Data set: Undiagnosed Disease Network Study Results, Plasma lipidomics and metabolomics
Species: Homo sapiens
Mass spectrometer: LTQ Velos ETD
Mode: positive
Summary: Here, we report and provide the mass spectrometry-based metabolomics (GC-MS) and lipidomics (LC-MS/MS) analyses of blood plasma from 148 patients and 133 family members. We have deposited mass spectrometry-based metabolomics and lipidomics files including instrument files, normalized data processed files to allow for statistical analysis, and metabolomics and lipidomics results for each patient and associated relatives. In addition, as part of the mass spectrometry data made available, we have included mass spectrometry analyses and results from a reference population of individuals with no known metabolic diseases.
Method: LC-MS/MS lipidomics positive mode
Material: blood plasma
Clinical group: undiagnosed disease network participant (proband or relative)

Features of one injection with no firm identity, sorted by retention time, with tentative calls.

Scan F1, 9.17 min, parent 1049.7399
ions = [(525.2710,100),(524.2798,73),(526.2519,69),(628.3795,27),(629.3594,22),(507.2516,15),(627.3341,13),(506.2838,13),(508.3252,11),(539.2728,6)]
Ion formula probably C52H109N2O14P2+. What was isolated is the M+2 isotope of that ion.

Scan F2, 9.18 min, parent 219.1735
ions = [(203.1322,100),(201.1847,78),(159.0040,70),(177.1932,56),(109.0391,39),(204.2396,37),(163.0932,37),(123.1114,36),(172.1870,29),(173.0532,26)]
The ion is C15H23O+. This scan alone may not settle the call. Some main peaks are unassigned, so the spectrum may be mixed.

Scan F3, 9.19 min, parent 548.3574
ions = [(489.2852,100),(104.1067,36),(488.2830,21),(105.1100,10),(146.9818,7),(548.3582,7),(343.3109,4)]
Ion formula probably C26H54NNaO7P+. What was isolated is the M+2 isotope of that ion.

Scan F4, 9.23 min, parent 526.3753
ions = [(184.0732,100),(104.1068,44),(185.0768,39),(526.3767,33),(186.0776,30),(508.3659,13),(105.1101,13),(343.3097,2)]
Ion formula probably C26H55NO7P+. What was isolated is the M+2 isotope of that ion. (p = 0.86)

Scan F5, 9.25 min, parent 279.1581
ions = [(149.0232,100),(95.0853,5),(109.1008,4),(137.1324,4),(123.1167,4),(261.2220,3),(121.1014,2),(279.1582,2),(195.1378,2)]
[M+H]+ of C16H22O4; a weak lead is Dibutyl phthalate, CCCCOC(=O)c1ccccc1C(=O)OCCCC or something close to it. Class: Benzene and substituted derivatives. (p = 0.51).
Possible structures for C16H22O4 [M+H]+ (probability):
  Dibutyl phthalate, CCCCOC(=O)c1ccccc1C(=O)OCCCC: 51%
  Diisobutyl phthalate, CC(C)COC(=O)c1ccccc1C(=O)OCC(C)C: 7%
  MEHP, CCCCC(CC)COC(=O)c1ccccc1C(=O)O: 5%
  other: 37%
Peaks:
  279.1582 precursor
  149.0232 C8H5O3+ (C8H18O lost)
  109.1008 C8H13+ (C8H10O4 lost)
  95.0853 C7H11+ (C9H12O4 lost)

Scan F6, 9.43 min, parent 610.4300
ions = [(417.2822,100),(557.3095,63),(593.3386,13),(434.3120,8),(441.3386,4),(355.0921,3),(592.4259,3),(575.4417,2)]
The ion is C34H60NO8+. This scan alone may not settle the call.

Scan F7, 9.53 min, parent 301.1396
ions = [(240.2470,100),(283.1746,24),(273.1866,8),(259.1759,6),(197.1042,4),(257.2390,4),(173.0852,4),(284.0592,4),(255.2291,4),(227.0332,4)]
The ion is C16H22NaO4+. This ion alone may not settle the call.

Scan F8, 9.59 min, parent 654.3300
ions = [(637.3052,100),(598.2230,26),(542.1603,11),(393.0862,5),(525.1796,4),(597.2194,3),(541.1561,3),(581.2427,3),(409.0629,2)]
Ion formula probably C33H54NO8P2+. This spectrum alone may not be enough to confirm it. (p = 0.62).
Possible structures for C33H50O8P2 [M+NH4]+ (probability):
  CC(C)(C)c1ccc(OP2(=O)OCC3(CO2)COP(=O)(Oc2ccc(C(C)(C)C)cc2C(C)(C)C)OC3)c(C(C)(C)C)c1: 30%
  other: 70%
Peaks:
  637.3052 C33H51O8P2+ (NH3 lost)
  393.0862 C15H23O8P2+

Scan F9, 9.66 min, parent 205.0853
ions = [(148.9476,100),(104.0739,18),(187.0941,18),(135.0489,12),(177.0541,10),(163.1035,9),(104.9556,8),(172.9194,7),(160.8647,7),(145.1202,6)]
Ion formula probably C12H13O3+. This scan alone may not settle the call. Some main peaks are unassigned, so the spectrum may be mixed.

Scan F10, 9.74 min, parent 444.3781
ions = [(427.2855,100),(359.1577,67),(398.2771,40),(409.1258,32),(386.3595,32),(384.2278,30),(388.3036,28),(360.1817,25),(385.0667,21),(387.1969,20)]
Reads as siloxane background ion. This scan alone may not settle the call. (p = 0.93)

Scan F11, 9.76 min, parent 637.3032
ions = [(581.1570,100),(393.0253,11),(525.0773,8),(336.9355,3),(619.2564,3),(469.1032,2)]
Ion formula probably C33H51O8P2+. This scan alone may not settle the call. Some main peaks are unassigned, so the spectrum may be mixed.

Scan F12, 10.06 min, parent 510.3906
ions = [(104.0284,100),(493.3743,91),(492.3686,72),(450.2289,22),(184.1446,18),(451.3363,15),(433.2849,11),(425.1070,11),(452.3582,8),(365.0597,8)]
Ion formula probably C26H57NO6P+. Some main peaks are unassigned, so the spectrum may be mixed.

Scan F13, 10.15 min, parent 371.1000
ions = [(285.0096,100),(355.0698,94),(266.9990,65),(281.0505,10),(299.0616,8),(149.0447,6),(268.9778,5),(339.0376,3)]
Reads as siloxane background ion. This scan alone may not settle the call. (p = 0.93)

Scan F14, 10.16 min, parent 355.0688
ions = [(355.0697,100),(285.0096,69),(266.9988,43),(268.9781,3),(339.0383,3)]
Reads as siloxane background ion. (p = 0.95)

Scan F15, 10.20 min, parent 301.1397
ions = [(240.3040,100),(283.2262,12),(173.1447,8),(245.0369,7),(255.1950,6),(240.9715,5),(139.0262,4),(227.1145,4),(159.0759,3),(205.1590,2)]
Ion formula probably C16H22NaO4+. This scan alone may not settle the call.

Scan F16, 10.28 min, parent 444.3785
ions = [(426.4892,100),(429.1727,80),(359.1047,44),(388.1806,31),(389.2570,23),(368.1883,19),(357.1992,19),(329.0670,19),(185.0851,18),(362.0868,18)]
Reads as siloxane background ion. This scan alone may not settle the call. (p = 0.93)

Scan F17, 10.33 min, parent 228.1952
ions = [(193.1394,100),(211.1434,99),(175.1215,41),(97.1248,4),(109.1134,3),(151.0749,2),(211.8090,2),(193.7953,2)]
Ion formula probably C13H26NO2+. This scan alone may not settle the call. Some main peaks are unassigned, so the spectrum may be mixed.

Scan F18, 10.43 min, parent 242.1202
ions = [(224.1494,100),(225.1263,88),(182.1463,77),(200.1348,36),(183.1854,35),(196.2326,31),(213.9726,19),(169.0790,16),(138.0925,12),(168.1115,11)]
Ion formula probably C12H20NO2S+. This scan alone may not settle the call. Some main peaks are unassigned, so the spectrum may be mixed.

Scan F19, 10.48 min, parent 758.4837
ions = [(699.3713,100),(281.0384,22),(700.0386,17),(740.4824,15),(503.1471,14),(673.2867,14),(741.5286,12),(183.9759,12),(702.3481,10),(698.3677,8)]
Ion formula probably C44H64N5O6+. This ion alone may not settle the call. Some main peaks are unassigned, so the spectrum may be mixed.

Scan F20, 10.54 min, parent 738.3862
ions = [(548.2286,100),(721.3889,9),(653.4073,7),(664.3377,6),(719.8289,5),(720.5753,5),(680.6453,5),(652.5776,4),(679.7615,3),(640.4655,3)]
Tentatively Antioxidant TH-1790, Cc1cc(C(C)(C)C)c(O)c(C)c1Cn1c(=O)n(Cc2c(C)cc(C(C)(C)C)c(O)c2C)c(=O)n(Cc2c(C)cc(C(C)(C)C)c(O)c2C)c1=O (C42H57N3O6, [M+K]+). This ion alone may not settle the call. (p = 0.58).
Peaks:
  664.3377 C40H51KNO5+ (C2H6N2O lost)
  548.2286 C32H35KN3O3+ (C10H22O3 lost)

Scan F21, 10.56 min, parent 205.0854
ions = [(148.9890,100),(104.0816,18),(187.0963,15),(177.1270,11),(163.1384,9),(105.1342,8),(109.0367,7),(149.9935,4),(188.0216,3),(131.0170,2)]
Ion formula probably C12H13O3+. This scan alone may not settle the call. Some main peaks are unassigned, so the spectrum may be mixed.

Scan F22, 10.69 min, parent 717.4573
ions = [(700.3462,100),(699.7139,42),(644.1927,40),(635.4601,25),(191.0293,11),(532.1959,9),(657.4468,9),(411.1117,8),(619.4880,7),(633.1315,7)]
Ion formula probably C42H61N4O6+. This scan alone may not settle the call. Some main peaks are unassigned, so the spectrum may be mixed.

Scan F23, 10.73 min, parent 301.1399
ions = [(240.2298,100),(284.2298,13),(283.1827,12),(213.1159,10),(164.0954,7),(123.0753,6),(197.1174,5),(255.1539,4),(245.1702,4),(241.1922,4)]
Ion formula probably C16H22NaO4+. This scan alone may not settle the call.

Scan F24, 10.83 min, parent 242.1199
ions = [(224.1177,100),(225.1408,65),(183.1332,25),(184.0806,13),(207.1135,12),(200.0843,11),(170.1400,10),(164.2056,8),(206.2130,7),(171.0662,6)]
Ion formula probably C12H20NO2S+. This scan alone may not settle the call. Some main peaks are unassigned, so the spectrum may be mixed.

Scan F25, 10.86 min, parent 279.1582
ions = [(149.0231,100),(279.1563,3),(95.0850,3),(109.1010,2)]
[M+H]+ of C16H22O4; a weak lead is Dibutyl phthalate, CCCCOC(=O)c1ccccc1C(=O)OCCCC or something close to it. (p = 0.52).
Possible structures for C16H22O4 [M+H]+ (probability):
  Dibutyl phthalate, CCCCOC(=O)c1ccccc1C(=O)OCCCC: 52%
  Diisobutyl phthalate, CC(C)COC(=O)c1ccccc1C(=O)OCC(C)C: 7%
  MEHP, CCCCC(CC)COC(=O)c1ccccc1C(=O)O: 5%
  other: 36%
Peaks:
  279.1563 precursor
  149.0231 C8H5O3+ (C8H18O lost)

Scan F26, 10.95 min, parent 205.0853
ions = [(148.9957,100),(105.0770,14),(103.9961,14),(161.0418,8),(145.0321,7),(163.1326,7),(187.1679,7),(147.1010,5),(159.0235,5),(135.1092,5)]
Ion formula probably C12H13O3+. This scan alone may not settle the call. Some main peaks are unassigned, so the spectrum may be mixed.

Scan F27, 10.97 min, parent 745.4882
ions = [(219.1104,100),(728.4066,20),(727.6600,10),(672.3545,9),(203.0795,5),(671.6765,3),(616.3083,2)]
Ion formula probably C44H65N4O6+. This ion alone may not settle the call. (p = 0.63)

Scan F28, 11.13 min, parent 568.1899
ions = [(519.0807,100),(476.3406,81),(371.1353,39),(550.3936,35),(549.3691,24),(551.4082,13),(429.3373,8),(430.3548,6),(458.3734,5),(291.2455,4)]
Reads as siloxane background ion. This scan alone may not settle the call. (p = 0.93)

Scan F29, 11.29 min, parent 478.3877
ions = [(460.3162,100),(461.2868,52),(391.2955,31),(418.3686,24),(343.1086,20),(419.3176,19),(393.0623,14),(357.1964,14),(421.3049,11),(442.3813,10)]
Ion formula probably C29H52NO4+. Some main peaks are unassigned, so the spectrum may be mixed.

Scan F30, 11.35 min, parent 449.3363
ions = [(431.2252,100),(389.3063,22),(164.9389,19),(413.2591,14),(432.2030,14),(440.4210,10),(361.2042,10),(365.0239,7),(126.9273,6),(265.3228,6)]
Ion formula probably C26H45N2O4+. This scan alone may not settle the call. Some main peaks are unassigned, so the spectrum may be mixed.

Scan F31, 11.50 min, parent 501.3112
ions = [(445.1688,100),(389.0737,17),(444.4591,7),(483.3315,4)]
Ion formula probably C30H46O4P+. This scan alone may not settle the call. Some main peaks are unassigned, so the spectrum may be mixed.

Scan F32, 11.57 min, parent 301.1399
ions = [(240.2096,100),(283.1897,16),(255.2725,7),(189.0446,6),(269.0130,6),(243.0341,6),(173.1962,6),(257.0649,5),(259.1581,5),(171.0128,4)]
Ion formula probably C16H22NaO4+. This scan alone may not settle the call.

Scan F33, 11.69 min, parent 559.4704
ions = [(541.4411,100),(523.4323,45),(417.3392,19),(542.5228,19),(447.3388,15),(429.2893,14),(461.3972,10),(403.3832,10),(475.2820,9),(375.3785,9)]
Ion formula probably C36H63O4+. Some main peaks are unassigned, so the spectrum may be mixed.

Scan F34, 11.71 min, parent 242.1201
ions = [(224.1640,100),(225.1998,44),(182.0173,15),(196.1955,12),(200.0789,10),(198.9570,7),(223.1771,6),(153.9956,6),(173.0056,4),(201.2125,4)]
Ion formula probably C12H20NO2S+. This scan alone may not settle the call. Some main peaks are unassigned, so the spectrum may be mixed.
